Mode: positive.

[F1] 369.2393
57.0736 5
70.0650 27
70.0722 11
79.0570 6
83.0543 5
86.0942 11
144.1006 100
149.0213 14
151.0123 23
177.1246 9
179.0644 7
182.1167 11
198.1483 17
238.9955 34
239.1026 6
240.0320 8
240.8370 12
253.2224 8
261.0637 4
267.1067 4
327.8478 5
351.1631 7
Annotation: Best ion formula, uncertain: C19H33N2O5+. Observed at 1678 s.

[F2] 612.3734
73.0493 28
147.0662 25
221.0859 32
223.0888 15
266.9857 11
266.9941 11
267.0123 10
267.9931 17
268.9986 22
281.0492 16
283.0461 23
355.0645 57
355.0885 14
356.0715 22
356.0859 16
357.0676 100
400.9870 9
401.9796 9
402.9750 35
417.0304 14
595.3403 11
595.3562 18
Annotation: Best ion formula, uncertain: C32H54NO10+. This spectrum alone may not be enough to confirm it. Observed at 1663 s.

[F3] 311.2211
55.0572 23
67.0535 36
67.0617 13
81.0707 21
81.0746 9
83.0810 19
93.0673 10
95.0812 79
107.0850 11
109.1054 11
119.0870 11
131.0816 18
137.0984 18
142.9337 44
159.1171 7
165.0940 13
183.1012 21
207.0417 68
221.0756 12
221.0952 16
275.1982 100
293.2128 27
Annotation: Likely formula C18H30O4 ([M+H]+, ion C18H31O4+). Much of the strong signal is not assigned to this ion. Observed at 1698 s.

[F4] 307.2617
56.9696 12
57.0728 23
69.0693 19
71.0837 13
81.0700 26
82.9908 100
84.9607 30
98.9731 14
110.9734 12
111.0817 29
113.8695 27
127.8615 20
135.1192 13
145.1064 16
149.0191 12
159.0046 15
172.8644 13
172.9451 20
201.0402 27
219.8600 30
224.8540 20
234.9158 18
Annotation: Best ion formula, uncertain: C20H35O2+. This scan alone may not settle the call. Much of the strong signal is not assigned to this ion. Observed at 1674 s.

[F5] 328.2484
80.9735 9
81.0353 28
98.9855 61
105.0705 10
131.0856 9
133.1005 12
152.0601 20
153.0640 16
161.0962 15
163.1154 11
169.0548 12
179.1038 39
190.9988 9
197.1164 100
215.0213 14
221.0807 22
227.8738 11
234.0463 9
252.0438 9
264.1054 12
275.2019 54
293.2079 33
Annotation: Best ion formula, uncertain: C18H34NO4+. Observed at 1679 s.

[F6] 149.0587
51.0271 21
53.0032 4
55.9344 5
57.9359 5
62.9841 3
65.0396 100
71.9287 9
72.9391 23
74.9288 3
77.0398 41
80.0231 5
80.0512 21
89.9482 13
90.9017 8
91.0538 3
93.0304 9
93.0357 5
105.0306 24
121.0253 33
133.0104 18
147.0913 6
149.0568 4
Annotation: Small ions: 77.0398 C6H5+, 65.0396 C5H5+. Observed at 1688 s.

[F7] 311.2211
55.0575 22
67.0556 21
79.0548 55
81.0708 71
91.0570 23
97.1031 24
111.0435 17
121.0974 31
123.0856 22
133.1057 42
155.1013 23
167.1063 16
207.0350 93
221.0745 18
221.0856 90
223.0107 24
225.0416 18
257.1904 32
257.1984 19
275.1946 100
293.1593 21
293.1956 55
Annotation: Precursor loses 3 H2O to 257.1904. Small ions: 81.0708 C6H9+, 79.0548 C6H7+. Observed at 1672 s.

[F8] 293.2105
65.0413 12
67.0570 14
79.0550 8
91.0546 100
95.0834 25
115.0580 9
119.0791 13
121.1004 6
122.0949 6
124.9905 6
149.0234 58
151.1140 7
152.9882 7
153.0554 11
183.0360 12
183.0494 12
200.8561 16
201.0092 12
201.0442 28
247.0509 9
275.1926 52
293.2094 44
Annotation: Likely formula C18H28O3 ([M+H]+, ion C18H29O3+). Observed at 1673 s.

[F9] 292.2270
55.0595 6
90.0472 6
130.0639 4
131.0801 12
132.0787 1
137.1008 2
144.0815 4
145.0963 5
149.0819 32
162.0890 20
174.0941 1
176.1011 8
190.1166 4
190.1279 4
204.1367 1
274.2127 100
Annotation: Best ion formula, uncertain: C18H30NO2+. Observed at 1692 s.

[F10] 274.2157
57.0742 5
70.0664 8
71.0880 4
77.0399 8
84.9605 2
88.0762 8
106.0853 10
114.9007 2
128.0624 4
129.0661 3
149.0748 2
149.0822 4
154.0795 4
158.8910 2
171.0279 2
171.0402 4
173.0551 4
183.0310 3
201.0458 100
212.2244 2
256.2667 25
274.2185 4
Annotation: Best ion formula, uncertain: C18H28NO+. Another ion of the same compound would help confirm this. Observed at 1693 s.

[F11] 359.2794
67.0541 13 C5H7+
79.0543 7 C6H7+
81.0705 22 C6H9+
91.0537 6 C7H7+
95.0857 30 C7H11+
97.1046 5
105.0674 5
109.1009 15 C8H13+
121.0992 5
135.1150 21
147.1142 8
149.1272 7
199.0679 8
201.1602 11
209.1524 17
213.0717 9
261.2213 30 C18H29O+
279.2307 100 C18H31O2+
313.1956 7
323.2097 7
341.1892 10
342.1126 15
Annotation: Best ion formula, uncertain: C20H39O5+. Confidence 0.79. Observed at 1659 s.

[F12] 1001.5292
141.0132 12
145.0497 10 C6H9O4+
161.1332 2
189.1659 2
243.2154 4
257.2234 7
339.0868 13 C19H15O6+
405.3285 6
405.3456 40
405.3656 8
423.3621 100 C30H47O+
423.3802 49 C27H51O3+
501.1368 3
581.3691 19 C32H53O9+
581.3812 17 C36H53O6+
599.3615 7
599.3906 21 C36H55O7+
641.4041 11 C38H57O8+
659.4059 32 C34H59O12+
839.4686 20 C40H71O18+
839.4870 20
Annotation: Likely formula C50H80O20 ([M+H]+, ion C50H81O20+). Confidence 0.74. Observed at 1694 s.

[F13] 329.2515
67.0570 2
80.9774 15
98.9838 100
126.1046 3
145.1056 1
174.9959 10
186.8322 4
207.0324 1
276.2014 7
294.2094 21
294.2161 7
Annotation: Best ion formula, uncertain: C18H34NO4+. The selected precursor is its M+1 isotope peak. Observed at 1699 s.

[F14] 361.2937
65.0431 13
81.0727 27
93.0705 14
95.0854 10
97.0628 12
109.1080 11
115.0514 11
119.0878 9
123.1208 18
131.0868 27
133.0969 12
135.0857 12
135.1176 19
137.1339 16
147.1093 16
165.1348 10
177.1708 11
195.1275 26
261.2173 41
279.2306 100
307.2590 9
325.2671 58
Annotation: Best ion formula, uncertain: C20H41O5+. Much of the strong signal is not assigned to this ion. Observed at 1676 s.

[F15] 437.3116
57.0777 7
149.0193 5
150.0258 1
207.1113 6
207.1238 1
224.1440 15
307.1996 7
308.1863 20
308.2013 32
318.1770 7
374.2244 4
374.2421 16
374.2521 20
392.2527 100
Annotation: Precursor loses C2H7N to 392.2527. Ranked ion formulas (unconfirmed): C23H41N4O4+, score 0.28. Observed at 1702 s.

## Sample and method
Source given for the study: vinegar
MS platform: Agilent 5977B,  TripleTOF5600
Material: commercial vinegar
Title: Comprehensive Metabolomic Comparison of Five Cereal Vinegars Using Non-Targeted and Chemical Isotope Labeling LC-MS Analysis
